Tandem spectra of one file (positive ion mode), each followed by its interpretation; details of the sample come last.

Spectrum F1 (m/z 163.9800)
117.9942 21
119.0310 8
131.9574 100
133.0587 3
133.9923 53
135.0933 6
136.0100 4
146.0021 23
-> Likely inorganic or metal-containing ion. This scan alone may not settle the call. RT = 7.1 min

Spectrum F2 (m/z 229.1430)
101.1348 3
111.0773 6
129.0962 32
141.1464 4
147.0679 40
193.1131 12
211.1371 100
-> Best ion formula, uncertain: C12H21O4+. This scan alone may not settle the call. Some main peaks are unassigned, so the spectrum may be mixed. RT = 7.1 min

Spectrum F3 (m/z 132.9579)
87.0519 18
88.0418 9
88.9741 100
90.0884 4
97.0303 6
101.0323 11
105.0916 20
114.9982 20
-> Likely inorganic or metal-containing ion. This scan alone may not settle the call. RT = 7.1 min

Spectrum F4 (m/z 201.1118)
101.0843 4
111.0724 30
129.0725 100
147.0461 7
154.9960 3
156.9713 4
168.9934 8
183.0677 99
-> Best ion formula, uncertain: C10H17O4+. This scan alone may not settle the call. Some main peaks are unassigned, so the spectrum may be mixed. RT = 7.1 min

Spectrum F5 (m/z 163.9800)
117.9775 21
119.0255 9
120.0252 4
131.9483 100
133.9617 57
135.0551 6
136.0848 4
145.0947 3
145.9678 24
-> Probably not a sample metabolite as such: iron adduct ion, FeC6H6NO+. This scan alone may not settle the call. RT = 7.1 min

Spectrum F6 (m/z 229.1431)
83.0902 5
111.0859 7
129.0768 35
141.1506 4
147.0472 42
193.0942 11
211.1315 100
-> Best ion formula, uncertain: C12H21O4+. This scan alone may not settle the call. RT = 7.1 min.
Fragment ions: 211.1315 C12H19O3+ (loss of H2O)

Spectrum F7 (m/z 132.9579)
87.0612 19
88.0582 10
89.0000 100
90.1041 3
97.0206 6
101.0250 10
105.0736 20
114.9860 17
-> Likely inorganic or metal-containing ion. This scan alone may not settle the call. RT = 7.1 min

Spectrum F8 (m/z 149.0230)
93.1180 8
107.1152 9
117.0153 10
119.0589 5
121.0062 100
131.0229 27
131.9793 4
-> Best ion formula, uncertain: C8H5O3+. This scan alone may not settle the call. Some main peaks are unassigned, so the spectrum may be mixed. RT = 7.1 min

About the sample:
Source: Homo sapiens
MS platform: LTQ Orbitrap Velos (Thermo Scientific)
Material: maternal plasma
Study: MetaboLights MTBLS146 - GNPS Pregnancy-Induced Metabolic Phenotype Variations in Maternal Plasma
